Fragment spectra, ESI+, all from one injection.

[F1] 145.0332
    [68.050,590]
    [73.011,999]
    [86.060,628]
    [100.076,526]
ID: Tentative composition C6H9O2S+. This ion alone may not settle the call. Some main peaks are unassigned, so the spectrum may be mixed. Retention time: 506 s. CE 20.

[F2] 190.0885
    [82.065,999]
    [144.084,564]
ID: C8H16NO2S+; most likely C8H15NO2S as [M+H]+. No structure assigned. Retention time: 519 s. CE 20.
Peaks: 144.084 = C7H14NS+; 82.065 = C5H8N+

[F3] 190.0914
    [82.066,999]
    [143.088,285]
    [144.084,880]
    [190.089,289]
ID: C8H16NO2S+; most likely C8H15NO2S as [M+H]+. No structure assigned. Retention time: 521 s. CE 20.
Peaks: 190.089 = C8H16NO2S+ (precursor); 144.084 = C7H14NS+; 82.066 = C5H8N+

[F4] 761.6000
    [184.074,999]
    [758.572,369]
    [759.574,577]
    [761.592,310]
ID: Tentative composition C42H83NO8P+. The selected precursor is its M+1 isotope peak. Retention time: 523 s. CE 20.

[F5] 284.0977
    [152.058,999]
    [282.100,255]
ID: [M+H]+ of C10H13N5O5; a weak lead is Guanosine, Nc1nc2c(ncn2C2OC(CO)C(O)C2O)c(=O)[nH]1 or something close to it. This scan alone may not settle the call. Retention time: 524 s. CE 20.
Peaks: 152.058 = C5H6N5O+
Ranked candidates for C10H13N5O5 [M+H]+: Guanosine, Nc1nc2c(ncn2C2OC(CO)C(O)C2O)c(=O)[nH]1 0.12; Crotonoside, Nc1nc(O)nc2c1ncn2C1OC(CO)C(O)C1O 0.05; none of these 0.83

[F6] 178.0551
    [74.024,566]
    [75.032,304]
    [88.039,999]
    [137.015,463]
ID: Likely 2-amino-3-prop-2-enylsulfinylpropanoic acid, C=CC[S+]([O-])CC(N)C(=O)O (C6H11NO3S, [M+H]+). Retention time: 525 s. CE 20.
Peaks: 88.039 = C3H6NO2+; 74.024 = C2H4NO2+
Ranked candidates for C6H11NO3S [M+H]+: 2-amino-3-prop-2-enylsulfinylpropanoic acid, C=CC[S+]([O-])CC(N)C(=O)O 0.71; none of these 0.29

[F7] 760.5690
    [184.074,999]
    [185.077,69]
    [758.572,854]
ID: A weak lead: PC 34:2, C42H80NO8P, [M+H]+. The selected precursor is its M+2 isotope peak. Retention time: 530 s. CE 20.

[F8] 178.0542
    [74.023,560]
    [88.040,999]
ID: Tentatively 2-amino-3-prop-2-enylsulfinylpropanoic acid, C=CC[S+]([O-])CC(N)C(=O)O (C6H11NO3S, [M+H]+). Class: Carboxylic acids and derivatives. This scan alone may not settle the call. Retention time: 533 s. CE 20.
Peaks: 88.040 = C3H6NO2+; 74.023 = C2H4NO2+
Ranked candidates for C6H11NO3S [M+H]+: 2-amino-3-prop-2-enylsulfinylpropanoic acid, C=CC[S+]([O-])CC(N)C(=O)O 0.67; none of these 0.33

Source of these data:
Organism: Homo sapiens
MS platform: Bruker Impact II QqTOF
Preparation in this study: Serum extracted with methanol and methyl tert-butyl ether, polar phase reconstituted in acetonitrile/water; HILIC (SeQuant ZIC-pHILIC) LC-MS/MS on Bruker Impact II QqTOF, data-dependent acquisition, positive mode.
Sample metadata: material: serum; method: HILIC; SeQuant ZIC-pHILIC Column; Bruker Impact II QqTOF; clinical group: compensated NAFLD-related cirrhosis; chromatography: HILIC; SeQuant ZIC-pHILIC Column
Data set: Cirrhosis-related metabolomics study
